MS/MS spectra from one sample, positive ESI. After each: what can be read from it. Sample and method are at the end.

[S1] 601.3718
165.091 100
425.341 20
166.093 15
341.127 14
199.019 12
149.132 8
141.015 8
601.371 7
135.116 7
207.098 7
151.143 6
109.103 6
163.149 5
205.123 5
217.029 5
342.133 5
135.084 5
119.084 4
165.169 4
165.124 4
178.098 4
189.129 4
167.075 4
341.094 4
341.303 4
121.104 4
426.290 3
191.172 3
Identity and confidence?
Best ion formula, uncertain: C35H53O8+. A better scan would help confirm this. (p = 0.83). Retention 415 s.
Peak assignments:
- 119.084 = C9H11+
- 135.116 = C10H15+
- 149.132 = C11H17+
- 163.149 = C12H19+
- 165.091 = C10H13O2+
- 205.123 = C13H17O2+
- 425.341 = C29H45O2+
- 601.371 = C35H53O8+ precursor

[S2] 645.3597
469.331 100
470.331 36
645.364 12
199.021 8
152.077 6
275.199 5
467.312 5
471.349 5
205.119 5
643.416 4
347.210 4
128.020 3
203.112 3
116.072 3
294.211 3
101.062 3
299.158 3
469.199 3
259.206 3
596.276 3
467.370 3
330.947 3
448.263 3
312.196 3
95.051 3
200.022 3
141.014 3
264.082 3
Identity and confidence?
Likely formula C34H54O10 ([M+Na]+, ion C34H54NaO10+). (p = 0.70). Retention 432 s.
Peak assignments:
- 199.021 = C6H8NaO6+
- 205.119 = C11H18NaO2+
- 469.331 = C30H45O4+
- 471.349 = C30H47O4+
- 645.364 = C34H54NaO10+ precursor

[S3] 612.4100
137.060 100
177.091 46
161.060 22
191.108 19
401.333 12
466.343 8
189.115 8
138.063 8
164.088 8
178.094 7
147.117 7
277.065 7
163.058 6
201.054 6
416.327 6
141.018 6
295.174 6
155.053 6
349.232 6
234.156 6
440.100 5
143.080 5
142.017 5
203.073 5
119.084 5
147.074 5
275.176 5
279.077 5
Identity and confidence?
Best ion formula, uncertain: C33H58NO9+. A better scan would help confirm this. (p = 0.79). Retention 428 s.
Peak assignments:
- 137.060 = C8H9O2+
- 141.018 = C6H5O4+
- 147.117 = C11H15+
- 161.060 = C10H9O2+
- 177.091 = C11H13O2+
- 201.054 = C12H9O3+
- 295.174 = C13H27O7+

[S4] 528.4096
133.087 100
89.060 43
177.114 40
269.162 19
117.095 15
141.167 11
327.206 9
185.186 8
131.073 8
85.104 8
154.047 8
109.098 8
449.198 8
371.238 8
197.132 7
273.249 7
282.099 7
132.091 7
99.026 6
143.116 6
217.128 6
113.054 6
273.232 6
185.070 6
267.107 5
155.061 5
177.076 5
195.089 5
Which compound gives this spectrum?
Best ion formula, uncertain: C26H58NO9+. Retention 398 s.

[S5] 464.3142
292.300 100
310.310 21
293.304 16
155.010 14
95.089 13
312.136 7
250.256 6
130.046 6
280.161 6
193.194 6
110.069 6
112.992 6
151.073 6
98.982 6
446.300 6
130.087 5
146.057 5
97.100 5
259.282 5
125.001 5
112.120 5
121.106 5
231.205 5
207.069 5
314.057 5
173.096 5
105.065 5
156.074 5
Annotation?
A weak lead: LPE O-18:2, C23H46NO6P, [M+H]+. (p = 0.64). Retention 414 s.
Peak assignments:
- 155.010 = C3H8O5P+
- 173.096 = C12H13O+
- 193.194 = C14H25+
- 292.300 = C20H38N+
- 310.310 = C20H40NO+
- 446.300 = C23H45NO5P+ (H2O lost)

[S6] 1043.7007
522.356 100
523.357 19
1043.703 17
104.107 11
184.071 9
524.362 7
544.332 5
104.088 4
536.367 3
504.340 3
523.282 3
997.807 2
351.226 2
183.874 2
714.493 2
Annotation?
Ion formula C52H105N2O14P2+; adduct and structure open. Much of the strong signal is not assigned to this ion. Retention 411 s.

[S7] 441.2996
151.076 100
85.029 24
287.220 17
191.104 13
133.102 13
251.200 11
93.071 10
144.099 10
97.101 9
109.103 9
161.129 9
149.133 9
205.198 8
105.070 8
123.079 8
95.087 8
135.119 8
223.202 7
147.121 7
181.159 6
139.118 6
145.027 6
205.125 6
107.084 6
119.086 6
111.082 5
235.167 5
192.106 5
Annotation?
Best ion formula, uncertain: C28H41O4+. Retention 397 s.

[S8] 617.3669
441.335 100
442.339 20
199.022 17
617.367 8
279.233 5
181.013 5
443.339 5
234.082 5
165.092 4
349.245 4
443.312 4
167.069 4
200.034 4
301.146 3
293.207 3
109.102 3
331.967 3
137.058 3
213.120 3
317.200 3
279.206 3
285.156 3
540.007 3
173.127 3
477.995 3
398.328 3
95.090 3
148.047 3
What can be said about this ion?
Likely formula C33H54O9 ([M+Na]+, ion C33H54NaO9+). (p = 0.78). Retention 427 s.
Peak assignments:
- 181.013 = C8H5O5+
- 199.022 = C8H7O6+
- 279.233 = C18H31O2+
- 617.367 = C33H54NaO9+ precursor

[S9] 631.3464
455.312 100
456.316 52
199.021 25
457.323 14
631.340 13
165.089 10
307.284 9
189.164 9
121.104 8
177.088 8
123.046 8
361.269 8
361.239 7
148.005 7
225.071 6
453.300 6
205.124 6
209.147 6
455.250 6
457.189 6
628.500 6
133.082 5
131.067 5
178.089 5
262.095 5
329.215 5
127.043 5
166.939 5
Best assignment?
Best ion formula, uncertain: C33H52NaO10+. A better scan would help confirm this. (p = 0.79). Retention 422 s.
Peak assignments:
- 165.089 = C8H14NaO2+
- 177.088 = C9H14NaO2+
- 189.164 = C14H21+
- 199.021 = C6H8NaO6+
- 361.269 = C21H38NaO3+
- 455.312 = C27H44NaO4+
- 631.340 = C33H52NaO10+ precursor

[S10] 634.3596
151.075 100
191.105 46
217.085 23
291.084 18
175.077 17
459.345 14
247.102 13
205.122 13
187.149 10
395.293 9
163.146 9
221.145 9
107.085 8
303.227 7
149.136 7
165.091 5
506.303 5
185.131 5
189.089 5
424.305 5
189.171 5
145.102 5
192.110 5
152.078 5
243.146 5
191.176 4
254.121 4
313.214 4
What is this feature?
Best ion formula, uncertain: C34H52NO10+. A better scan would help confirm this. (p = 0.77). Retention 397 s.
Peak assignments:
- 107.085 = C8H11+
- 151.075 = C9H11O2+
- 165.091 = C10H13O2+
- 187.149 = C14H19+
- 191.105 = C12H15O2+
- 205.122 = C13H17O2+
- 217.085 = C13H13O3+
- 291.084 = C15H15O6+
- 395.293 = C27H39O2+
- 424.305 = C24H42NO5+
- 459.345 = C29H47O4+

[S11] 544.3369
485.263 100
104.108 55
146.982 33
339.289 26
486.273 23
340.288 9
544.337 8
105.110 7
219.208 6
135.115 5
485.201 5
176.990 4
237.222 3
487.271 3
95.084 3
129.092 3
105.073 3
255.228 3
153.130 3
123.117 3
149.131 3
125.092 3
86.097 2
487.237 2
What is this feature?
Likely formula C26H52NO7P ([M+Na]+, ion C26H52NNaO7P+). Class: Glycerophospholipids. (p = 0.95). Retention 410 s.
Peak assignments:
- 146.982 = C2H5NaO4P+
- 339.289 = C21H39O3+
- 485.263 = C23H43NaO7P+ (C3H9N lost)
- 544.337 = C26H52NNaO7P+ precursor

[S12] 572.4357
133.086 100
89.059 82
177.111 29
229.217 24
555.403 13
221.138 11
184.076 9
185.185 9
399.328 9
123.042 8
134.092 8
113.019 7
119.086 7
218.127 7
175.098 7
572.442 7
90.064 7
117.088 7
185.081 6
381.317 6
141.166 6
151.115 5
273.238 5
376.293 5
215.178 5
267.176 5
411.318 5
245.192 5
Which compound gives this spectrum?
Likely formula C28H58O10 ([M+NH4]+, ion C28H62NO10+). (p = 0.74). Retention 396 s.
Candidates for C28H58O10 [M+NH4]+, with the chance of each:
- CCCCCCCCCCOCCOCCOCCOCCOCCOCCOCCOCCOCCO, p=0.30
- not listed, p=0.70
Peak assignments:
- 89.059 = C4H9O2+
- 119.086 = C9H11+
- 133.086 = C6H13O3+
- 177.111 = C8H17O4+
- 184.076 = C12H10NO+
- 185.081 = C9H13O4+
- 215.178 = C16H23+
- 221.138 = C10H21O5+
- 229.217 = C14H29O2+
- 572.442 = C28H62NO10+ precursor

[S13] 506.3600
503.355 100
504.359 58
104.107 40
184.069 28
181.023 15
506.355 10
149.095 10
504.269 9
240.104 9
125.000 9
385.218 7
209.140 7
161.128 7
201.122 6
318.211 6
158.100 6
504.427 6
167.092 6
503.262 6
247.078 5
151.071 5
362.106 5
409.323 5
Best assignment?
Ion formula C26H53NO6P+; adduct and structure open. Much of the strong signal is not assigned to this ion. Retention 425 s.

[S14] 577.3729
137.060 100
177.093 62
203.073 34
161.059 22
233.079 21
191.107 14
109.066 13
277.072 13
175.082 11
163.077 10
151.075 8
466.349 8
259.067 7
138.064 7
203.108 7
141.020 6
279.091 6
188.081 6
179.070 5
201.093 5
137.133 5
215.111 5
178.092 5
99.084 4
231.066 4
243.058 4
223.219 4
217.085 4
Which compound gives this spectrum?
Low-mass fragments fit 137.133 C10H17+, 137.060 C8H9O2+. Retention 429 s.

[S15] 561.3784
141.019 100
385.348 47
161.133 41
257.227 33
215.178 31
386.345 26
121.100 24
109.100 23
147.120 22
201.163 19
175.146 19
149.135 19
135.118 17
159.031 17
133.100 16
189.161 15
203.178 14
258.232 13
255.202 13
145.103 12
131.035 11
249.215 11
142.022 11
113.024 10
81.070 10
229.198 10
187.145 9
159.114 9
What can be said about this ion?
Best ion formula, uncertain: C33H53O7+. A better scan would help confirm this. Retention 403 s.

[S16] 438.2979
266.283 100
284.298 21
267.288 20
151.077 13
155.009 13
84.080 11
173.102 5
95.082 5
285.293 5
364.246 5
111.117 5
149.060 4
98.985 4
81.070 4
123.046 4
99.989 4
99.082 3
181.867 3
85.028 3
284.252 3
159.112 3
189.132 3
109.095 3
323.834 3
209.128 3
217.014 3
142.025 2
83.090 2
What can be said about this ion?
A weak lead: LPE O-16:1, C21H44NO6P, [M+H]+. A better scan would help confirm this. (p = 0.69). Retention 406 s.
Peak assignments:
- 84.080 = C5H10N+
- 98.985 = H4O4P+
- 111.117 = C8H15+
- 149.060 = C9H9O2+
- 155.009 = C3H8O5P+
- 266.283 = C18H36N+

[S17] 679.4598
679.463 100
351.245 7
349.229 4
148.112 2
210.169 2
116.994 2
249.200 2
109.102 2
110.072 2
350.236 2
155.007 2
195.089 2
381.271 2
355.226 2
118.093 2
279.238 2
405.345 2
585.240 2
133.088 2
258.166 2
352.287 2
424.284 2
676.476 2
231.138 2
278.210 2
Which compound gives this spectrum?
Best ion formula, uncertain: C33H68NaO12+. This ion alone may not settle the call. Retention 417 s.

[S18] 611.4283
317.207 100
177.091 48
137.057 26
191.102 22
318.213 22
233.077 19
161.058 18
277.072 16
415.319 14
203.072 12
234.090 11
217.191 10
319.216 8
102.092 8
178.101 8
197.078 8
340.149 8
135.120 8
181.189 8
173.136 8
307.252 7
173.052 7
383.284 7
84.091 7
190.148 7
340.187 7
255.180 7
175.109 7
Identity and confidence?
Best ion formula, uncertain: C36H60NaO6+. A better scan would help confirm this. (p = 0.69). Retention 421 s.
Peak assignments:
- 137.057 = C6H10NaO2+
- 161.058 = C10H9O2+
- 175.109 = C10H16NaO+
- 177.091 = C11H13O2+
- 197.078 = C8H14NaO4+
- 233.077 = C11H14NaO4+
- 317.207 = C18H30NaO3+

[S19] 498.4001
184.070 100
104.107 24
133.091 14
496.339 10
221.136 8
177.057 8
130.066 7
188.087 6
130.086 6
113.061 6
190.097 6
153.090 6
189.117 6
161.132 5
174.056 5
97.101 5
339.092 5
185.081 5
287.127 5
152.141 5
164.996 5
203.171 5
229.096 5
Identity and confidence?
Low-mass fragments fit 161.132 C12H17+, 130.086 C6H12NO2+, 104.107 C5H14NO+, 97.101 C7H13+. Retention 420 s.

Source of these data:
Sample origin: Mus musculus
Acquired on: maXis
Study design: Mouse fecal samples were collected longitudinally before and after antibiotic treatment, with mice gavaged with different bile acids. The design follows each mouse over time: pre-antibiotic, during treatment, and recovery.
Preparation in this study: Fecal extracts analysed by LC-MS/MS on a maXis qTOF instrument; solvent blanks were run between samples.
Sample metadata: treatment: antibiotics (ampicillin, vancomycin, neomycin, metronidazole) and bile acid gavage; time: 48 hours; material: feces; method: maXis qTOF, LC-MS/MS
Study: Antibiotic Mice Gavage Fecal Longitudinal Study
